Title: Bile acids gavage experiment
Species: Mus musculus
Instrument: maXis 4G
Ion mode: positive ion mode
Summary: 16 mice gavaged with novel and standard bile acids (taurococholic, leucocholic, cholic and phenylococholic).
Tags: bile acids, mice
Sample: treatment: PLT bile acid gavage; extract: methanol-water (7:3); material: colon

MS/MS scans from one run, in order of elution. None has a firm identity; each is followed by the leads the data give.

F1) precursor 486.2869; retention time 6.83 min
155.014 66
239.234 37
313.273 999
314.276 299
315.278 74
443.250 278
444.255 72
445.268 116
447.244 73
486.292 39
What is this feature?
Tentatively the lipid LPG 16:0 (C22H45O9P, [M+H]+). The selected precursor is its M+1 isotope peak.

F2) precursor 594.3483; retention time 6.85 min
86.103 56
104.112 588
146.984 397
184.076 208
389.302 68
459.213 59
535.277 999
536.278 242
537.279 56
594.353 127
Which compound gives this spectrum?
The ion is C30H54NNaO7P+. A better scan would help confirm this.

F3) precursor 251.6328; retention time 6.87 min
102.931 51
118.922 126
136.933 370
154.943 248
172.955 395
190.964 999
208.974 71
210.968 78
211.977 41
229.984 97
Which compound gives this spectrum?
Reads as inorganic or metal-containing ion.

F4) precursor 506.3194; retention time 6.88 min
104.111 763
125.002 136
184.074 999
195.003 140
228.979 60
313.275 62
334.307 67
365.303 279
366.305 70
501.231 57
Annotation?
The ion is C25H49NO7P+. A better scan would help confirm this.

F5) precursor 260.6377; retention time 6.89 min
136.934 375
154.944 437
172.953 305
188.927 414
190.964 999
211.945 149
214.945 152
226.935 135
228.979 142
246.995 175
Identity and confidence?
Reads as inorganic or metal-containing ion.

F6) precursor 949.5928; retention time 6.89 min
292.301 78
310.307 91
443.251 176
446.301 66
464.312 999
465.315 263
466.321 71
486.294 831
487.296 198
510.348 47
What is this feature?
Tentatively the lipid LPE O-18:2 (C23H46NO6P, [2M+Na]+). This ion alone may not settle the call.

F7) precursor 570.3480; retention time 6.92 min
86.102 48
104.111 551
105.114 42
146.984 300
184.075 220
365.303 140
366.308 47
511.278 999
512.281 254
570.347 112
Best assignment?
The ion is C28H54NNaO7P+. A better scan would help confirm this.

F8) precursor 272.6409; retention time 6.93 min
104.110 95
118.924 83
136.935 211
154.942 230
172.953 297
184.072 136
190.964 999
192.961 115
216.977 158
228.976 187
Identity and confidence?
Reads as inorganic or metal-containing ion.

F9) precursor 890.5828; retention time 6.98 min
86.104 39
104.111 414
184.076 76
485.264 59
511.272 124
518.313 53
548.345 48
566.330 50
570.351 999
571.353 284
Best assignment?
Tentative composition C50H85NO10P+.

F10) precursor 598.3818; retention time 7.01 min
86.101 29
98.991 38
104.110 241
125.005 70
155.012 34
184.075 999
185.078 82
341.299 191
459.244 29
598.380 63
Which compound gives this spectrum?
The ion is C32H57NO7P+. A better scan would help confirm this.

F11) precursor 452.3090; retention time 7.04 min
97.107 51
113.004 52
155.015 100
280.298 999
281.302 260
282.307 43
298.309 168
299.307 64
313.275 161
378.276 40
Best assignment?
The ion is C22H47NO6P+. A better scan would help confirm this.

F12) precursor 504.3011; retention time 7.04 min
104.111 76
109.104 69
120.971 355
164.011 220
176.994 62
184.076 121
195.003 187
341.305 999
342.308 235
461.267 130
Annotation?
Likely the lipid LPE 18:0 (C23H48NO7P, [M+Na]+).

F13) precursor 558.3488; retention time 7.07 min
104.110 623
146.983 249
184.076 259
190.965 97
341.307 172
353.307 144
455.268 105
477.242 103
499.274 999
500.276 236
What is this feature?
Peaks explained: 353.307 C22H41O3+, 341.307 C21H41O3+, 146.983 C2H5NaO4P+. The ion is C27H54NNaO7P+. Some main peaks are unassigned, so the spectrum may be mixed.

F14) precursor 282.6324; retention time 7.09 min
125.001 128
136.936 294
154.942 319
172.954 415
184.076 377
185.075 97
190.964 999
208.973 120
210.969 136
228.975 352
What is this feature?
Reads as inorganic or metal-containing ion.

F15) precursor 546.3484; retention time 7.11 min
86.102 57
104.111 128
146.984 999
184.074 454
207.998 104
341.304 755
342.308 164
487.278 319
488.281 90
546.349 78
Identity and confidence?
Ion C26H54NNaO7P+, likely [M+Na]+ of C26H54NO7P; structure open. Class: Glycerophospholipids. A better scan would help confirm this.

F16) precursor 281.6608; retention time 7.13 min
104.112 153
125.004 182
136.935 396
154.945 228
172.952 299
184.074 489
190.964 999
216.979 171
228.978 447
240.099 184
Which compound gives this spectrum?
Reads as inorganic or metal-containing ion.

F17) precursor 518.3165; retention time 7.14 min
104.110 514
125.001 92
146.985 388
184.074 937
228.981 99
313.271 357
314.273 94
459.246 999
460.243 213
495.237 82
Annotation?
The ion is C24H50NNaO7P+. A better scan would help confirm this.

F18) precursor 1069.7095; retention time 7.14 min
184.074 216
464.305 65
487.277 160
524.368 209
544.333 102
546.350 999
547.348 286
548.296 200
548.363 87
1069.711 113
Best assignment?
The ion is C52H108N2NaO14P2+. This ion alone may not settle the call. Some main peaks are unassigned, so the spectrum may be mixed.

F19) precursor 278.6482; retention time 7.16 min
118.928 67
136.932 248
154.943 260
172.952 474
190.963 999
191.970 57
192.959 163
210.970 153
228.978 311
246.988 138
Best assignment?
Reads as inorganic or metal-containing ion.

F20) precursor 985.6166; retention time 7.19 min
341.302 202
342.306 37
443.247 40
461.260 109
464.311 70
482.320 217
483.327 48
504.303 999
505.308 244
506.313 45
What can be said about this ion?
Tentative composition C46H96N2NaO14P2+.

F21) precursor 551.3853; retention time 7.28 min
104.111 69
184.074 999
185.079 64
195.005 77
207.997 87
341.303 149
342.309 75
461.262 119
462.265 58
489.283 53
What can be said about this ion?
Likely the lipid LPC 20:1 (C28H56NO7P, [M+H]+). The selected precursor is its M+1 isotope peak.

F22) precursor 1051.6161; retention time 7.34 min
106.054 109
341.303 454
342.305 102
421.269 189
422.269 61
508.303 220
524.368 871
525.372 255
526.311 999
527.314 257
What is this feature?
Tentative composition C48H97N2O18P2+. Some main peaks are unassigned, so the spectrum may be mixed.

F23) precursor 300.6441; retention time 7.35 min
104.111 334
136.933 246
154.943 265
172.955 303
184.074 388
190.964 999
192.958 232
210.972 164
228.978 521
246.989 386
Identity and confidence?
Reads as inorganic or metal-containing ion.

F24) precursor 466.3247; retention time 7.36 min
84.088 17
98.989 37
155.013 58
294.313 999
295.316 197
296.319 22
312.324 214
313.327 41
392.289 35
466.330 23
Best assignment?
The ion is C23H49NO6P+. A better scan would help confirm this.

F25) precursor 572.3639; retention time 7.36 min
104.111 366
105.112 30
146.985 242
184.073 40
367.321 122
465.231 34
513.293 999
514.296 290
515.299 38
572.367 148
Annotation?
The ion is C28H56NNaO7P+. A better scan would help confirm this.

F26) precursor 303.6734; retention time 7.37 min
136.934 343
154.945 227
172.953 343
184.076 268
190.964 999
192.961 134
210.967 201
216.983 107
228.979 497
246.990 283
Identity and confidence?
Reads as inorganic or metal-containing ion.

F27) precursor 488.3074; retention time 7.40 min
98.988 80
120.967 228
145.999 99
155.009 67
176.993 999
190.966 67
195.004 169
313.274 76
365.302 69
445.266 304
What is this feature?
Fragments: 365.302 C21H42NaO3+, 313.274 C19H37O3+, 195.004 C3H9NaO6P+, 176.993 C3H7NaO5P+, 145.999 C2H6NNaO3P+. Tentatively the lipid LPE O-18:1 (C23H48NO6P, [M+Na]+).

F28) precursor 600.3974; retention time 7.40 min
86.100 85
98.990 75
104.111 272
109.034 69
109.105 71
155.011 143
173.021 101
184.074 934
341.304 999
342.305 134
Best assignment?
Fragments: 341.304 C21H41O3+, 173.021 C3H10O6P+, 155.011 C3H8O5P+. Tentatively the lipid LPC 24:4 (C32H58NO7P, [M+H]+).

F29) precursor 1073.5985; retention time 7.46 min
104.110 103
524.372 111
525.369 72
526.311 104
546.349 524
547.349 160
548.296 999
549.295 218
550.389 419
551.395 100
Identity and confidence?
Tentative composition C48H96N2NaO18P2+. This ion alone may not settle the call. Some main peaks are unassigned, so the spectrum may be mixed.

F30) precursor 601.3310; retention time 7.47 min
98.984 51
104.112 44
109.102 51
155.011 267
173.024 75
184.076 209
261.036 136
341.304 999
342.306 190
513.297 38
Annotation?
Tentative composition C27H54O12P+. A better scan would help confirm this.
